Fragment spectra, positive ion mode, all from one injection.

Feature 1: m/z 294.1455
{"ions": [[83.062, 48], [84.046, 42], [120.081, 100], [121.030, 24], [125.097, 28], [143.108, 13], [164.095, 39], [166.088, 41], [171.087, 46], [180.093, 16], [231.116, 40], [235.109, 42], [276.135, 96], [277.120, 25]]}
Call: Ion formula probably C14H20N3O4+. Elutes at 1.0 min.

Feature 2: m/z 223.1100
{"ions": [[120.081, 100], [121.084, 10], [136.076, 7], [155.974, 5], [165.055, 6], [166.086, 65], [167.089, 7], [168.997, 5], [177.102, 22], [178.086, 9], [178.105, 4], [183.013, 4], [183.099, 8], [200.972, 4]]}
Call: Tentatively Glycyl-phenylalanine, NCC(=O)NC(Cc1ccccc1)C(=O)O or a related isomer (C11H14N2O3, [M+H]+). Confidence 0.52. Elutes at 1.0 min.
Assigned peaks: 178.086 C10H12NO2+ (loss of CH3NO); 177.102 C10H13N2O+ (loss of CH2O2); 166.086 C9H12NO2+ (loss of C2H3NO); 165.055 C9H9O3+ (loss of C2H6N2); 136.076 C8H10NO+ (loss of C3H5NO2); 120.081 C8H10N+
Possible structures for C11H14N2O3 [M+H]+ (probability): Glycyl-phenylalanine, NCC(=O)NC(Cc1ccccc1)C(=O)O, p=0.11; something else, p=0.89

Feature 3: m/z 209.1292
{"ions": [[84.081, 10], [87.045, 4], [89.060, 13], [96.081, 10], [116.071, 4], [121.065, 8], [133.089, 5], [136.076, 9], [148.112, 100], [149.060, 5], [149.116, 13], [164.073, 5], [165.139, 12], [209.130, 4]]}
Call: Precursor loses CO2 to 165.139. Ranked ion formulas (unconfirmed): C11H17N2O2+ (80% of fragment height). If C11H17N2O2+: peaks explained: 165.139 C10H17N2+, 149.060 C9H9O2+, 148.112 C10H14N+, 136.076 C8H10NO+, 121.065 C8H9O+, 116.071 C5H10NO2+, 96.081 C6H10N+, 87.045 C4H7O2+, 84.081 C5H10N+. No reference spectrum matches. Elutes at 1.2 min.

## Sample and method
Source given for the study: environmental samples
Instrument: Q Exactive
Preparation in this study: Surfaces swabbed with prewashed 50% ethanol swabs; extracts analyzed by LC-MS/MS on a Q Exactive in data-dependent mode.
Sample: material: surface swab; extract: 50% ethanol swab; setting: roommates apartment
Data set: MS Human Habitat Group 4
